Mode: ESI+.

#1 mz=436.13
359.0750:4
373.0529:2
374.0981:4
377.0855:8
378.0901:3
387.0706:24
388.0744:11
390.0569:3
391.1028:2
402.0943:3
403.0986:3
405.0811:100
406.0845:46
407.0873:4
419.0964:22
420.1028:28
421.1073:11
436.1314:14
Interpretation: Best ion formula, uncertain: C21H23O10+. The selected precursor is its M+1 isotope peak. Elutes at 4.5 min.

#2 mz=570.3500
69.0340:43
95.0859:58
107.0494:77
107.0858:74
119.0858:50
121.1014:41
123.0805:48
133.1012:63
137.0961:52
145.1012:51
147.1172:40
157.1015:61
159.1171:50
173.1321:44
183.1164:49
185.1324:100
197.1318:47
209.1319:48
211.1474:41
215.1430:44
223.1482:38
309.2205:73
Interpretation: Fragments with one fitting formula: 159.1171 C12H15+, 157.1015 C12H13+, 147.1172 C11H15+, 145.1012 C11H13+, 137.0961 C9H13O+, 133.1012 C10H13+, 123.0805 C8H11O+, 119.0858 C9H11+, 107.0858 C8H11+, 107.0494 C7H7O+, 95.0859 C7H11+, 69.0340 C4H5O+. Elutes at 4.6 min.

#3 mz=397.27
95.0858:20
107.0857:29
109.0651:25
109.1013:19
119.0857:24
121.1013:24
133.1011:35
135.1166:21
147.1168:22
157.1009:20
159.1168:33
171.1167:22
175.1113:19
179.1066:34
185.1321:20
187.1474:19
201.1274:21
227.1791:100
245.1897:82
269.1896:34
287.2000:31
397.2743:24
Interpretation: Fragments with one fitting formula: 171.1167 C13H15+, 159.1168 C12H15+, 147.1168 C11H15+, 135.1166 C10H15+, 133.1011 C10H13+, 119.0857 C9H11+, 109.1013 C8H13+, 109.0651 C7H9O+, 107.0857 C8H11+, 95.0858 C7H11+. Elutes at 4.6 min.

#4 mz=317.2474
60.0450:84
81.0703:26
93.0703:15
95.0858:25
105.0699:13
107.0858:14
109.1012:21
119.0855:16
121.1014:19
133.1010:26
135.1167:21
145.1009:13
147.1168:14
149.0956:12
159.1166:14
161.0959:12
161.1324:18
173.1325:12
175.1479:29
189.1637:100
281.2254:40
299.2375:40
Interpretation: Fragments with one fitting formula: 173.1325 C13H17+, 161.1324 C12H17+, 161.0959 C11H13O+, 159.1166 C12H15+, 147.1168 C11H15+, 145.1009 C11H13+, 135.1167 C10H15+, 133.1010 C10H13+, 119.0855 C9H11+, 109.1012 C8H13+, 107.0858 C8H11+, 105.0699 C8H9+, 95.0858 C7H11+, 93.0703 C7H9+, 81.0703 C6H9+, 60.0450 C2H6NO+. Elutes at 4.7 min.

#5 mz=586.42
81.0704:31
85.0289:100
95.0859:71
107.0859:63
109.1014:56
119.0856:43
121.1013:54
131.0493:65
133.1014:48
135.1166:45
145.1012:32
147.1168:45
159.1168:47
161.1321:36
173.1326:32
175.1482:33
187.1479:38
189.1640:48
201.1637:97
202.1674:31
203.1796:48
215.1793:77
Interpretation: Fragments with one fitting formula: 173.1326 C13H17+, 159.1168 C12H15+, 147.1168 C11H15+, 145.1012 C11H13+, 135.1166 C10H15+, 133.1014 C10H13+, 119.0856 C9H11+, 109.1014 C8H13+, 107.0859 C8H11+, 95.0859 C7H11+, 85.0289 C4H5O2+, 81.0704 C6H9+. Elutes at 4.7 min.

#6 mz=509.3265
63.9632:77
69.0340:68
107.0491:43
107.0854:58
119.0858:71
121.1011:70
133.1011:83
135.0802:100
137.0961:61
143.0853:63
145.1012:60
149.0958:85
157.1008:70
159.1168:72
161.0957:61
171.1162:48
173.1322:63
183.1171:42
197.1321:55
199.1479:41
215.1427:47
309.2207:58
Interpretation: Fragments with one fitting formula: 173.1322 C13H17+, 159.1168 C12H15+, 149.0958 C10H13O+, 145.1012 C11H13+, 143.0853 C11H11+, 137.0961 C9H13O+, 135.0802 C9H11O+, 133.1011 C10H13+, 119.0858 C9H11+, 107.0854 C8H11+, 107.0491 C7H7O+, 69.0340 C4H5O+. Elutes at 4.8 min.

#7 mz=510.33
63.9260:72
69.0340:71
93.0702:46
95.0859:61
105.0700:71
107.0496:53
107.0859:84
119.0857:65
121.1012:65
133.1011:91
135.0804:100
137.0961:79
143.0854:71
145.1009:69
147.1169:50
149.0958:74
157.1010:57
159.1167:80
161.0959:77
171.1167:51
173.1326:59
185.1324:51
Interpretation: Best ion formula, uncertain: C32H45O5+. The selected precursor is its M+1 isotope peak. Elutes at 4.8 min.

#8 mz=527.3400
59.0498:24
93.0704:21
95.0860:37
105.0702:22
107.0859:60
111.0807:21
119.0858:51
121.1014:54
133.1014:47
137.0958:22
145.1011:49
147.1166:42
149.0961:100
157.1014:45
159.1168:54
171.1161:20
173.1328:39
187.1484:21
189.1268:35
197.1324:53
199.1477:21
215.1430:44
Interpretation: Fragments with one fitting formula: 173.1328 C13H17+, 159.1168 C12H15+, 157.1014 C12H13+, 149.0961 C10H13O+, 147.1166 C11H15+, 145.1011 C11H13+, 133.1014 C10H13+, 119.0858 C9H11+, 111.0807 C7H11O+, 107.0859 C8H11+, 105.0702 C8H9+, 95.0860 C7H11+, 93.0704 C7H9+, 59.0498 C3H7O+. Elutes at 4.8 min.

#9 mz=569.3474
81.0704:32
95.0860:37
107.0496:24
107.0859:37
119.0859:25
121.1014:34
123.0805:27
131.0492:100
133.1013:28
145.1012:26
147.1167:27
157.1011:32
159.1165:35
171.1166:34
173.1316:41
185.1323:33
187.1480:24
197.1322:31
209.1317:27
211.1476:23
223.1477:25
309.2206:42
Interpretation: Fragments with one fitting formula: 171.1166 C13H15+, 159.1165 C12H15+, 157.1011 C12H13+, 147.1167 C11H15+, 145.1012 C11H13+, 133.1013 C10H13+, 123.0805 C8H11O+, 119.0859 C9H11+, 107.0859 C8H11+, 107.0496 C7H7O+, 95.0860 C7H11+, 81.0704 C6H9+. Elutes at 4.8 min.

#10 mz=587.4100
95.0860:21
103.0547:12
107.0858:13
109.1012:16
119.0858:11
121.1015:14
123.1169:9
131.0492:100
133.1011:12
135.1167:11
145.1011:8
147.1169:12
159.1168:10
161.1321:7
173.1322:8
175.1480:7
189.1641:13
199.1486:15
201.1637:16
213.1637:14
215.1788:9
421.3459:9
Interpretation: Fragments with one fitting formula: 173.1322 C13H17+, 159.1168 C12H15+, 147.1169 C11H15+, 145.1011 C11H13+, 135.1167 C10H15+, 133.1011 C10H13+, 123.1169 C9H15+, 119.0858 C9H11+, 109.1012 C8H13+, 107.0858 C8H11+, 103.0547 C8H7+, 95.0860 C7H11+. Elutes at 4.8 min.

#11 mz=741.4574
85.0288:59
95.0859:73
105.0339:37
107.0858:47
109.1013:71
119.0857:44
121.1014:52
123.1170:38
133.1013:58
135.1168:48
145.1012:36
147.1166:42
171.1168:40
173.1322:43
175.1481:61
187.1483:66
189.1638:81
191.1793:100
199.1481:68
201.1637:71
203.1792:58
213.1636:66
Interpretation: Fragments with one fitting formula: 173.1322 C13H17+, 171.1168 C13H15+, 147.1166 C11H15+, 145.1012 C11H13+, 135.1168 C10H15+, 133.1013 C10H13+, 123.1170 C9H15+, 119.0857 C9H11+, 109.1013 C8H13+, 107.0858 C8H11+, 95.0859 C7H11+, 85.0288 C4H5O2+. Elutes at 4.9 min.

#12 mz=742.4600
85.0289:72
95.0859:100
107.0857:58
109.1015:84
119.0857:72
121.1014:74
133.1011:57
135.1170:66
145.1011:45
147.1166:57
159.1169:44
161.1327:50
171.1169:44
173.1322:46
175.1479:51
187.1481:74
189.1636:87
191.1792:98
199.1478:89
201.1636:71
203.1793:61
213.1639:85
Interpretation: Ion C43H65O10+, likely [M+H]+ of C43H64O10; structure open. Likely class: Prenol lipids. The selected precursor is its M+1 isotope peak. Elutes at 4.9 min.

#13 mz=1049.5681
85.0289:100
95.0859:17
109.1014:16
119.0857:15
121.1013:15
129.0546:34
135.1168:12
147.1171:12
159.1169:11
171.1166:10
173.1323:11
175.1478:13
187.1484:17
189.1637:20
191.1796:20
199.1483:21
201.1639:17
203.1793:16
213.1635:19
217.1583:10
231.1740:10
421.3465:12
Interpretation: Fragments with one fitting formula: 173.1323 C13H17+, 171.1166 C13H15+, 159.1169 C12H15+, 147.1171 C11H15+, 135.1168 C10H15+, 129.0546 C6H9O3+, 119.0857 C9H11+, 109.1014 C8H13+, 95.0859 C7H11+, 85.0289 C4H5O2+. Elutes at 4.9 min.

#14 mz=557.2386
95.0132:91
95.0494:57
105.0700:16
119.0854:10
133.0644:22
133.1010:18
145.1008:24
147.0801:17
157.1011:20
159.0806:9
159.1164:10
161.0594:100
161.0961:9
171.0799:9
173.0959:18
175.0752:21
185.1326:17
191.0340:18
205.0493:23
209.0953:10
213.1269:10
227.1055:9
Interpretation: Fragments with one fitting formula: 157.1011 C12H13+, 133.1010 C10H13+, 119.0854 C9H11+, 105.0700 C8H9+, 95.0494 C6H7O+, 95.0132 C5H3O2+. Elutes at 4.9 min.

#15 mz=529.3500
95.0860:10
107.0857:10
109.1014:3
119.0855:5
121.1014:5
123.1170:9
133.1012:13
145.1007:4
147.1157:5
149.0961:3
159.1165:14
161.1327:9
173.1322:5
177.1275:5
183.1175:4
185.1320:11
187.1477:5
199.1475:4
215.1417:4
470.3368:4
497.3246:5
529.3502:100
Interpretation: Fragments with one fitting formula: 173.1322 C13H17+, 161.1327 C12H17+, 149.0961 C10H13O+, 133.1012 C10H13+, 123.1170 C9H15+, 119.0855 C9H11+, 109.1014 C8H13+, 107.0857 C8H11+, 95.0860 C7H11+. Elutes at 5.0 min.

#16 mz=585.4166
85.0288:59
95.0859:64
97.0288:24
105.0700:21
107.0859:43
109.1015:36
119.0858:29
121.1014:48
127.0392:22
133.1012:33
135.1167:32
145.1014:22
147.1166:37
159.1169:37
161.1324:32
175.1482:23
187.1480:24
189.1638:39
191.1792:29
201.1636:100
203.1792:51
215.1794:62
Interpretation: Fragments with one fitting formula: 161.1324 C12H17+, 159.1169 C12H15+, 147.1166 C11H15+, 145.1014 C11H13+, 135.1167 C10H15+, 133.1012 C10H13+, 127.0392 C6H7O3+, 119.0858 C9H11+, 109.1015 C8H13+, 107.0859 C8H11+, 105.0700 C8H9+, 97.0288 C5H5O2+, 95.0859 C7H11+, 85.0288 C4H5O2+. Elutes at 5.0 min.

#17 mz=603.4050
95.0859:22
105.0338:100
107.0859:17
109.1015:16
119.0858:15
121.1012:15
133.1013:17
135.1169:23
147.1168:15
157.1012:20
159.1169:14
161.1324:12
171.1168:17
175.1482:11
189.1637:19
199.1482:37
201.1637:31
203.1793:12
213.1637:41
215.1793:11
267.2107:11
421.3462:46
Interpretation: Fragments with one fitting formula: 171.1168 C13H15+, 161.1324 C12H17+, 159.1169 C12H15+, 157.1012 C12H13+, 147.1168 C11H15+, 135.1169 C10H15+, 133.1013 C10H13+, 119.0858 C9H11+, 109.1015 C8H13+, 107.0859 C8H11+, 95.0859 C7H11+. Elutes at 5.1 min.

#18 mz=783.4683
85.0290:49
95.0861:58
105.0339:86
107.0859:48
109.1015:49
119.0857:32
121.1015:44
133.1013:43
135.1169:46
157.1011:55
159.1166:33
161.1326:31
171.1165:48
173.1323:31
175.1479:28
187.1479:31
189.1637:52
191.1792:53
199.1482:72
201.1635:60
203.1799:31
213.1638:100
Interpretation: Fragments with one fitting formula: 173.1323 C13H17+, 171.1165 C13H15+, 161.1326 C12H17+, 159.1166 C12H15+, 157.1011 C12H13+, 135.1169 C10H15+, 133.1013 C10H13+, 119.0857 C9H11+, 109.1015 C8H13+, 107.0859 C8H11+, 95.0861 C7H11+, 85.0290 C4H5O2+. Elutes at 5.1 min.

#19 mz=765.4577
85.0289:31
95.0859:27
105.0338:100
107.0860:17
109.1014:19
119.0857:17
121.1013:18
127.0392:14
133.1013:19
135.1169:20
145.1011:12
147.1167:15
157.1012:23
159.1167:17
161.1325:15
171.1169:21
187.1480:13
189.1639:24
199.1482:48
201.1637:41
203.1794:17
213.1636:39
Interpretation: Fragments with one fitting formula: 171.1169 C13H15+, 161.1325 C12H17+, 159.1167 C12H15+, 157.1012 C12H13+, 147.1167 C11H15+, 145.1011 C11H13+, 135.1169 C10H15+, 133.1013 C10H13+, 127.0392 C6H7O3+, 119.0857 C9H11+, 109.1014 C8H13+, 107.0860 C8H11+, 95.0859 C7H11+, 85.0289 C4H5O2+. Elutes at 5.1 min.

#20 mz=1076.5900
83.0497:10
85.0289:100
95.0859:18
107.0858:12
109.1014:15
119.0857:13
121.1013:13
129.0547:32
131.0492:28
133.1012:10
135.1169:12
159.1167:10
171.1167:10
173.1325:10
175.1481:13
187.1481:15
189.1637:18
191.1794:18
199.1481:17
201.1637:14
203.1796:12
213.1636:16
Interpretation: Fragments with one fitting formula: 173.1325 C13H17+, 171.1167 C13H15+, 159.1167 C12H15+, 135.1169 C10H15+, 133.1012 C10H13+, 129.0547 C6H9O3+, 119.0857 C9H11+, 109.1014 C8H13+, 107.0858 C8H11+, 95.0859 C7H11+, 85.0289 C4H5O2+, 83.0497 C5H7O+. Elutes at 5.1 min.

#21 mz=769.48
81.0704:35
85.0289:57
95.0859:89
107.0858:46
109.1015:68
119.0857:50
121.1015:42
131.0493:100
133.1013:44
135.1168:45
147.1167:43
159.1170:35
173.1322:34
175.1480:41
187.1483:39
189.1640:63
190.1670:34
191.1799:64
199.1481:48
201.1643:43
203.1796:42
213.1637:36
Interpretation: Best ion formula, uncertain: C45H67O10+. The selected precursor is its M+2 isotope peak. Elutes at 5.1 min.

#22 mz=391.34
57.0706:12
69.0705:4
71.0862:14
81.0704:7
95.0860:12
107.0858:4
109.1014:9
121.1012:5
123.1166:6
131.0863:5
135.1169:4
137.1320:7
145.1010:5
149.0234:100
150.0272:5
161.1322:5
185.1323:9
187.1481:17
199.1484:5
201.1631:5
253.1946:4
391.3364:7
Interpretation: Fragments with one fitting formula: 161.1322 C12H17+, 123.1166 C9H15+, 109.1014 C8H13+, 95.0860 C7H11+, 81.0704 C6H9+. Elutes at 5.1 min.

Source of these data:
Source: Euphorbiaceae
Acquired on: Q-Exactive Plus
Preparation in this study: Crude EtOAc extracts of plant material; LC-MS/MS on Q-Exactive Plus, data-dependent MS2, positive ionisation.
Extract: ethyl acetate
Method: Q-Exactive Plus, ddMS2, positive mode
Setting: New Caledonia
Material: plant crude extract
Title: New Caledonian Euphorbiaceae part2
